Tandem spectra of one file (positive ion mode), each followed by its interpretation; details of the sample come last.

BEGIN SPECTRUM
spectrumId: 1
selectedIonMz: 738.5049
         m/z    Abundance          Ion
     184.073         1000
     738.506           96  precursor
     736.493           67
     601.514           57 C37H70NaO4+ loss of C2H4NO4P
     124.998           51
      86.095           48    C5H12N+
     164.012           44
     575.498           39
     597.481           38
     185.079           38
     735.492           38
     576.509           37
     120.965           34
END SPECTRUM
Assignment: Tentative composition C39H74NNaO8P+. Likely class: Glycerophospholipids. This scan alone may not settle the call. It comes off at 845 s.

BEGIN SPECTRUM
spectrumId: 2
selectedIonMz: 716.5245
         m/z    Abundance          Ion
     575.506         1000
     184.073          852 C5H15NO4P+
     576.509          675 C33H71NO4P+ loss of C6H4O4
     716.531          208
      95.083          114
     577.508           96
     195.084           74
     714.542           73
     714.627           70
     713.364           66
     135.117           64    C10H15+
     111.039           57
     109.101           56     C8H13+
     123.079           56    C8H11O+
     712.263           54
      83.086           53
     298.075           53
     495.265           52
      93.071           50
     125.003           50
     237.105           49
     245.220           48
END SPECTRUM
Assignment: The ion is C39H75NO8P+. Likely class: Glycerophospholipids. This scan alone may not settle the call. It comes off at 835 s.

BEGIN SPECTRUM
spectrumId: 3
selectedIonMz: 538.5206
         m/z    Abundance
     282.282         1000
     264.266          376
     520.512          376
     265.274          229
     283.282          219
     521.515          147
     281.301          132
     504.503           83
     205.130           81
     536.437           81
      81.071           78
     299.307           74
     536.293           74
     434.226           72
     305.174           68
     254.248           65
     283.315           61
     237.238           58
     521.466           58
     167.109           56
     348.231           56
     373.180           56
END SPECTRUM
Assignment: Tentative composition C34H68NO3+. This scan alone may not settle the call. It comes off at 837 s.

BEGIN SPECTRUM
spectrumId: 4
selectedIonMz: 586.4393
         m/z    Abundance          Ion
     474.312         1000 C28H45NO3P+ loss of C8H16
     586.437          951  precursor
     418.249          507 C24H37NO3P+ loss of C12H24
     530.374          385 C32H53NO3P+ loss of C4H8
     306.124          312
     419.252          240
     362.184          238
     531.383          230 C32H54NO3P+•
     475.316          215
     250.060          212
     307.129          106
     530.415          104
     363.190           94
     230.091           80
     476.325           76
     530.303           73
     532.386           68
     283.158           53
     174.036           52
     235.093           51
     311.157           48
     161.116           46
END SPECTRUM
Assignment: Likely formula C36H60NO3P ([M+H]+, ion C36H61NO3P+). Likely class: Benzene and substituted derivatives. This scan alone may not settle the call. It comes off at 831 s.

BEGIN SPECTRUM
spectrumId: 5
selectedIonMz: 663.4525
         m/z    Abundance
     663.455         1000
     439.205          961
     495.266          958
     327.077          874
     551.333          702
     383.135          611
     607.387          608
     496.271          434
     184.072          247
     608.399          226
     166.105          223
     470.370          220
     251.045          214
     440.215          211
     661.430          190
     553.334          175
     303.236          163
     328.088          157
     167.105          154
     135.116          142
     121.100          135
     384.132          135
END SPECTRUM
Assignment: The ion is C42H64O4P+. It comes off at 842 s.

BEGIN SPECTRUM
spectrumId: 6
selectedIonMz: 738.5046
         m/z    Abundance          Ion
     184.073         1000
     601.517          276 C37H70NaO4+ loss of C2H4NO4P
     738.501          117  precursor
     736.478          107
     602.531           70
     124.997           66
     735.482           65
     575.518           57
     263.239           41
      95.085           40     C7H11+
     120.966           39
      86.096           37
     379.180           36
     306.280           33
     359.171           32
     251.092           31
END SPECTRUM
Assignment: Tentative composition C39H74NNaO8P+. Likely class: Glycerophospholipids. It comes off at 855 s.

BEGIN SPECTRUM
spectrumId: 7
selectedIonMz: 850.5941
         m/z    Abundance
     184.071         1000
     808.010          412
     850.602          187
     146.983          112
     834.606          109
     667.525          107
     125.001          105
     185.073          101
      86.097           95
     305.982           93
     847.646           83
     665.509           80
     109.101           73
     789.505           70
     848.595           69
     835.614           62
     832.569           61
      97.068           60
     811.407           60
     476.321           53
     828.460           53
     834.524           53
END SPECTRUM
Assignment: Tentative composition C48H85NO9P+. It comes off at 848 s.

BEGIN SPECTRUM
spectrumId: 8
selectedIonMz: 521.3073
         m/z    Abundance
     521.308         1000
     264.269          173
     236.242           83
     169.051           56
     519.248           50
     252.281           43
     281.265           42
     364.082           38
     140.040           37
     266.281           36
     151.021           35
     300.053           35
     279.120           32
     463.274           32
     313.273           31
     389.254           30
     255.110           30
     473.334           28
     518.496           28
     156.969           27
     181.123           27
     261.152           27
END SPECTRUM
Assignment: Likely siloxane background ion. This scan alone may not settle the call. It comes off at 834 s.

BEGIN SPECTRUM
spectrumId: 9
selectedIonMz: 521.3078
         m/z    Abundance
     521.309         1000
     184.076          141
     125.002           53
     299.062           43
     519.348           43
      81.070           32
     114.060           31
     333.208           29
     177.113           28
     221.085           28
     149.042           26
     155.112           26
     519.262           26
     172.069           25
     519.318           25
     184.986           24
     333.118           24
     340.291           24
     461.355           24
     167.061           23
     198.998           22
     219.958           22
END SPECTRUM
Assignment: By mass alone: 81.070 C6H9+. It comes off at 830 s.

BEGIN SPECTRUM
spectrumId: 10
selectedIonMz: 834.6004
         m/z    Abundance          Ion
     184.073         1000 C5H15NO4P+
     834.601          159  precursor
     146.981          109
     830.495          101
     832.583           80
     124.998           79
     185.077           76
     812.603           64
END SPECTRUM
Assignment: Likely formula C48H84NO8P ([M+H]+, ion C48H85NO8P+). Likely class: Glycerophospholipids. This scan alone may not settle the call. It comes off at 836 s.

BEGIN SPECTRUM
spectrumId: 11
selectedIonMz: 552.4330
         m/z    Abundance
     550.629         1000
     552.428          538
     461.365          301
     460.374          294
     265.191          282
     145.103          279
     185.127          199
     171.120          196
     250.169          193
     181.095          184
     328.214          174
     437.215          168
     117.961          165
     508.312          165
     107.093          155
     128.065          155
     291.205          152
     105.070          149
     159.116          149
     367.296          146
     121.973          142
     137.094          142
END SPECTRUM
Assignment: By mass alone: 159.116 C12H15+, 105.070 C8H9+. It comes off at 832 s.

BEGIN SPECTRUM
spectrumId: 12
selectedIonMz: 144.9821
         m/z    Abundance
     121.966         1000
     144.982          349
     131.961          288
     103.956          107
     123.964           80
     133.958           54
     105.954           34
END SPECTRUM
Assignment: Likely inorganic or metal-containing ion. It comes off at 855 s.

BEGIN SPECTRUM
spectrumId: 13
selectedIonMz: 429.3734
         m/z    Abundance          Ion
     429.374         1000  precursor
     165.091          814  C10H13O2+
     163.111          264   C11H15O+
     427.298          168
     166.094          135
     139.073          128
     427.231          124
     164.084           94 C10H12O2+•
     191.104           85
     205.123           77  C13H17O2+
     149.095           69   C10H13O+
     231.128           58
     167.071           53
     133.088           51
     219.137           51  C14H19O2+
     188.115           49
     329.159           48
      95.090           46
     281.146           46
     161.133           45    C12H17+
     275.208           45
     386.983           45
END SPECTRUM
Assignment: Tentative composition C29H49O2+. It comes off at 846 s.

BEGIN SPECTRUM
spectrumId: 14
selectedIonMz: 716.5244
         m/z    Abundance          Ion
     575.503         1000 C37H67O4+ loss of C2H8NO4P
     576.508          347
     184.075          314  C12H10NO+
     716.522          122  precursor
     713.393           97
     495.264           94
     577.513           89
     239.233           61
     306.283           60
     264.241           59
      97.065           54     C6H9O+
     125.004           46
     337.274           42  C21H37O3+
     147.117           41    C11H15+
     282.281           41
     575.411           40
     135.136           39
     149.132           39
     703.558           39
     109.100           37
     263.227           36
     552.332           36
END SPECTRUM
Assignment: The ion is C39H75NO8P+. Likely class: Glycerophospholipids. This scan alone may not settle the call. It comes off at 837 s.

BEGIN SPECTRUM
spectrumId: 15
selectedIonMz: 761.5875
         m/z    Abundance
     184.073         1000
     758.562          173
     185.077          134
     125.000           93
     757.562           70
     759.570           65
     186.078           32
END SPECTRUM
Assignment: Lipid PC 34:1 (C42H82NO8P, [M+H]+); chains and positions are not fixed. What was isolated is the M+1 isotope of that ion. It comes off at 850 s.

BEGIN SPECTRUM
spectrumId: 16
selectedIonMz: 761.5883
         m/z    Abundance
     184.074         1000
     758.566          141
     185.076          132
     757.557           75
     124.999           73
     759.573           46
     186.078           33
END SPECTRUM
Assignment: Likely the lipid PC 34:1 (C42H82NO8P, [M+H]+). What was isolated is the M+1 isotope of that ion. It comes off at 848 s.

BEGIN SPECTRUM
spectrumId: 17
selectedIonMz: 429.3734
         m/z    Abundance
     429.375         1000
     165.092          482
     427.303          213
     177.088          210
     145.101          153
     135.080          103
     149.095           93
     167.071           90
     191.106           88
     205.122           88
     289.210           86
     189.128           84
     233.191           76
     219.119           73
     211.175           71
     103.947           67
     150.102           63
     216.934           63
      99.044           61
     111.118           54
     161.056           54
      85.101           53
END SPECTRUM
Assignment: By mass alone: 150.102 C8H12N3+, 145.101 C11H13+, 135.080 C9H11O+, 99.044 C5H7O2+, 85.101 C6H13+. It comes off at 848 s.

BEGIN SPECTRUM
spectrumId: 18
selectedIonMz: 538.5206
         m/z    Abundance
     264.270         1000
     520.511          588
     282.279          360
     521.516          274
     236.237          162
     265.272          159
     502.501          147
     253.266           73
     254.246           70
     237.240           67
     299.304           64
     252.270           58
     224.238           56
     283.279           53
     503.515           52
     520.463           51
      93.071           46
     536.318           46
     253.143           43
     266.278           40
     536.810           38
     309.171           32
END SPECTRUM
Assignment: Tentative composition C34H68NO3+. This scan alone may not settle the call. It comes off at 835 s.

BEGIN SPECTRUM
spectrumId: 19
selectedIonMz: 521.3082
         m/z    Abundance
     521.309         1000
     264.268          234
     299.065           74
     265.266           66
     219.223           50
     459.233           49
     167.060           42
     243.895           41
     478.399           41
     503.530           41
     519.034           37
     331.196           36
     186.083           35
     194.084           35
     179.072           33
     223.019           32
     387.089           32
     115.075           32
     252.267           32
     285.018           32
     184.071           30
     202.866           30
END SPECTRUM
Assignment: Likely siloxane background ion. This scan alone may not settle the call. It comes off at 835 s.

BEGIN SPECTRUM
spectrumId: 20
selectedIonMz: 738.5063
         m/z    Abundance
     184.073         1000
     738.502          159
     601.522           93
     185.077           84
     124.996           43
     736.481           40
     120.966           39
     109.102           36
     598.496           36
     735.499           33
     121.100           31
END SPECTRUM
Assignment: Tentative composition C39H74NNaO8P+. This ion alone may not settle the call. It comes off at 850 s.

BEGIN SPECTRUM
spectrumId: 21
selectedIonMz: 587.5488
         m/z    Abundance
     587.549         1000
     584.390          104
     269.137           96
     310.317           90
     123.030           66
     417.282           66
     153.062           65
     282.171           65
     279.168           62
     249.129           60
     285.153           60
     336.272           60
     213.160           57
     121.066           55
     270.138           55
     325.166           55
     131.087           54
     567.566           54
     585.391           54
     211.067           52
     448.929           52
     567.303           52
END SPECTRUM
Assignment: Tentative composition C36H72N2NaO2+. This ion alone may not settle the call. It comes off at 851 s.

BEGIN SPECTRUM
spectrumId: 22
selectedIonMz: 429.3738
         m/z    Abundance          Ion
     429.374         1000  precursor
     165.091          698  C10H13O2+
     427.302          171
     163.110          134   C11H15O+
     205.119          130
     289.216           98 C19H29O2+ loss of C10H20
     427.234           98
     189.131           96
     295.153           95
     177.089           88
     151.074           83
     163.149           80    C12H19+
     184.074           74
     152.074           70
     157.102           64
     204.115           58
     137.054           55
     141.054           55
     142.082           55
     123.038           54
     219.126           54
     287.275           54
END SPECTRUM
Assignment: The ion is C29H49O2+. This scan alone may not settle the call. It comes off at 849 s.

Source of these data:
Organism: Homo sapiens
Acquired on: maXis 4G
Preparation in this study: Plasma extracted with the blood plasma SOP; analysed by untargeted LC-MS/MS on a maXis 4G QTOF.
Clinical group: healthy
Material: blood plasma
Dataset: Nobel twin study blood plasma
Tags: blood, serum, twins, NAFLD, Cirrhosis
Accession: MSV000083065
